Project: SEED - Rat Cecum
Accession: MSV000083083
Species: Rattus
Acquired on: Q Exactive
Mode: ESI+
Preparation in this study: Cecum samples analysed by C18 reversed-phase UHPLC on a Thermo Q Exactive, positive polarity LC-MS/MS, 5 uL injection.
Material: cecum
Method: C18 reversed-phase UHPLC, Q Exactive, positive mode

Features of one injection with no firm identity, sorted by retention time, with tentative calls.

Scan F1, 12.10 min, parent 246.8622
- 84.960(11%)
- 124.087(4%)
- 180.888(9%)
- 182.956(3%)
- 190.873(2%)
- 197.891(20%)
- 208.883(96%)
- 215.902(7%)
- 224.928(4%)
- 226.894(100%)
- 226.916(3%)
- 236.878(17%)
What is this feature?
Reads as inorganic or metal-containing ion.

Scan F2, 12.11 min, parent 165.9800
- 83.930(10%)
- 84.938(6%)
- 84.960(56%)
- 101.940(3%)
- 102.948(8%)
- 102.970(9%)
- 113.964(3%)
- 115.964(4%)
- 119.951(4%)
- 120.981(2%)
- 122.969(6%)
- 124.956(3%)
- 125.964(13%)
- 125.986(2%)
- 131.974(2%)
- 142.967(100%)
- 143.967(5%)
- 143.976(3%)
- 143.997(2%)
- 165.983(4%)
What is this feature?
Reads as inorganic or metal-containing ion.

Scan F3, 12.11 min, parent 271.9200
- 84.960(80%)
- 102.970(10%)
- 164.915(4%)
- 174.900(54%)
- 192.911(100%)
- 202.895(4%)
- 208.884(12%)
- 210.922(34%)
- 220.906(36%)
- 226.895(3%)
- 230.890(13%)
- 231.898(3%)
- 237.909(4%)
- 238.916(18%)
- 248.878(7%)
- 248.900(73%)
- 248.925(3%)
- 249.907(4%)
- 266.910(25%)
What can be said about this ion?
Reads as inorganic or metal-containing ion.

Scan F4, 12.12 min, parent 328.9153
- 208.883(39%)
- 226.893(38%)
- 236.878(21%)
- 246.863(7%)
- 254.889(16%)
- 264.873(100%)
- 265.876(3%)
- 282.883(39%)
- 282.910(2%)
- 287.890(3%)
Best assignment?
Reads as inorganic or metal-containing ion.

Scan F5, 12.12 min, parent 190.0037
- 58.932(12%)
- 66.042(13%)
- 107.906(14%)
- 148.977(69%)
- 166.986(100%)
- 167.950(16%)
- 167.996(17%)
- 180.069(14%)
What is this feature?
Reads as inorganic or metal-containing ion. A better scan would help confirm this.

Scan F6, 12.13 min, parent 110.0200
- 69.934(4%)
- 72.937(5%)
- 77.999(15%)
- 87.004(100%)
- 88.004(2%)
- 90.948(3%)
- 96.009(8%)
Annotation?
Likely magnesium adduct ion: MgC2H4N3O+. A better scan would help confirm this.

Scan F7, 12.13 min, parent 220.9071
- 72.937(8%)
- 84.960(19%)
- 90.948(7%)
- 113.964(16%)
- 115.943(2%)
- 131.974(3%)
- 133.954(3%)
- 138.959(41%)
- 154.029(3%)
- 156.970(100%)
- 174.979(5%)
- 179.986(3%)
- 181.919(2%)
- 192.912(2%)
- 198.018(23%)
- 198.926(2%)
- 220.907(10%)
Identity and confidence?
Reads as inorganic or metal-containing ion.

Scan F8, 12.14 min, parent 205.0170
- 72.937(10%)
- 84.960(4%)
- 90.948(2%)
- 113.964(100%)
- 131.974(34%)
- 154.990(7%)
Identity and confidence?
Reads as inorganic or metal-containing ion.

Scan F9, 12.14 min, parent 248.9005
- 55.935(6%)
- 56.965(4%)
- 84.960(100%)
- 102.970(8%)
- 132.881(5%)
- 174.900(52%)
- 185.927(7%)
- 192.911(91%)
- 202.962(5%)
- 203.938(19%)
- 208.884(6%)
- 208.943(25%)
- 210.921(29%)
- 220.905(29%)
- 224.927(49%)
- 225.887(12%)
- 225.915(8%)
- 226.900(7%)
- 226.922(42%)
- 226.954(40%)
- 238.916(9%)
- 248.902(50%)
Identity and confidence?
Reads as inorganic or metal-containing ion.

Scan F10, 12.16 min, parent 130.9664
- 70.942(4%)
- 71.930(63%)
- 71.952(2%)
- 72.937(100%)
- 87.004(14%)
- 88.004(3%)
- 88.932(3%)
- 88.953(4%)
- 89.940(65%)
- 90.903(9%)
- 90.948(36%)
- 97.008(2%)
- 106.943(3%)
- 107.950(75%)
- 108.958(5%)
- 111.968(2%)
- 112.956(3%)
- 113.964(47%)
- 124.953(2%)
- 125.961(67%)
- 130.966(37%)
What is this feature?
Reads as inorganic or metal-containing ion.

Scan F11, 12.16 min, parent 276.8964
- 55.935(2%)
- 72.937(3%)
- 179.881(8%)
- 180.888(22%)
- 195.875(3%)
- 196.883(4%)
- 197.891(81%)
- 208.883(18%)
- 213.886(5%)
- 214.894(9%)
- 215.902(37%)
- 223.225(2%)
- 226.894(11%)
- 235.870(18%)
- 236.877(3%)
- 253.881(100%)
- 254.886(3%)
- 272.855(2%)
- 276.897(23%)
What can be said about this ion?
Reads as inorganic or metal-containing ion.

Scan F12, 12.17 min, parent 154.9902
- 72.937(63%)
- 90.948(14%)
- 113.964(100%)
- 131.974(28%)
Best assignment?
Reads as inorganic or metal-containing ion.

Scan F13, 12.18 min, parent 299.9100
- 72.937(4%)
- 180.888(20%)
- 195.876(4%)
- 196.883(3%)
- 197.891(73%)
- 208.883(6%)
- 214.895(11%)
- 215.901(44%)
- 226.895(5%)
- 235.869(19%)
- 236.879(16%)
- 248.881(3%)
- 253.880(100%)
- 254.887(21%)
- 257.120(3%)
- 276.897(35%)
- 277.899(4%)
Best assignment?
Reads as inorganic or metal-containing ion.

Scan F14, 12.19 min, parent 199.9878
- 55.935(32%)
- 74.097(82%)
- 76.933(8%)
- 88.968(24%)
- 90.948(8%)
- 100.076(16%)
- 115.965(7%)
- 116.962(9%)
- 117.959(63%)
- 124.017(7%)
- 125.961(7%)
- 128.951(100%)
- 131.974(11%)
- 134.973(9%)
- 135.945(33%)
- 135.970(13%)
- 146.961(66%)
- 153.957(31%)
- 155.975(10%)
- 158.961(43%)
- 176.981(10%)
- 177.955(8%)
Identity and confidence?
Reads as inorganic or metal-containing ion.

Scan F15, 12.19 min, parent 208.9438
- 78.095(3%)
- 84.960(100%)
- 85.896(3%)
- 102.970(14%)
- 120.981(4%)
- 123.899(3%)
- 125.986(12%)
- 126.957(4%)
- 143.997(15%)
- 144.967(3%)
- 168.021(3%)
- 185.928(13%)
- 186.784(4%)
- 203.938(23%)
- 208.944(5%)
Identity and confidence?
Reads as inorganic or metal-containing ion.

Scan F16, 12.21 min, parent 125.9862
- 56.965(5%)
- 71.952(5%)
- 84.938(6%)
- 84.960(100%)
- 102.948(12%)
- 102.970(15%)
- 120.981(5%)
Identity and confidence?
Reads as inorganic or metal-containing ion.

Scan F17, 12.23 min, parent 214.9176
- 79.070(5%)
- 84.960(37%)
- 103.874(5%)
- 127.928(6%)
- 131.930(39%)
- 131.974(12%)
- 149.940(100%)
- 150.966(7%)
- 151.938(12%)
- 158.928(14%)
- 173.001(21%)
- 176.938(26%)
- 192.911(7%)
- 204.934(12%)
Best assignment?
Reads as inorganic or metal-containing ion.

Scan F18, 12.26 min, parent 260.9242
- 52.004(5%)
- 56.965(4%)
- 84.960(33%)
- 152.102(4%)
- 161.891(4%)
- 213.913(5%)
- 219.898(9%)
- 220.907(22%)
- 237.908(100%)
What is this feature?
Reads as inorganic or metal-containing ion.

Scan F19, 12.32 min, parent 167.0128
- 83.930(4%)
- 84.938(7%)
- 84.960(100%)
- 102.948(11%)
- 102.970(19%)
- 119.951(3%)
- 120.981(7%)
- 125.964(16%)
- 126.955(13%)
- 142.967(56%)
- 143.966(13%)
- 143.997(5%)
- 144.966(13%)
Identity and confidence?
Reads as inorganic or metal-containing ion.

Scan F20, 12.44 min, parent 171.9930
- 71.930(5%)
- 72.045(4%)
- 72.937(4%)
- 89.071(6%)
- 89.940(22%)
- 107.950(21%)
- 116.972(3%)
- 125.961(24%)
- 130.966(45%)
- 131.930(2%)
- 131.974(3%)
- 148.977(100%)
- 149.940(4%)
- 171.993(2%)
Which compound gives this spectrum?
Reads as inorganic or metal-containing ion.

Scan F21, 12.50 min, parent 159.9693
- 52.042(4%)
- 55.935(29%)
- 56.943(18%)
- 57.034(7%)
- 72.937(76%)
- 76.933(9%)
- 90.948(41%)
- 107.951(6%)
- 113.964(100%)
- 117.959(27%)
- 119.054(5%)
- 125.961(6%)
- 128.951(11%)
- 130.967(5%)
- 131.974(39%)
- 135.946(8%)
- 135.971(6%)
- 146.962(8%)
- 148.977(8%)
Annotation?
Reads as inorganic or metal-containing ion.
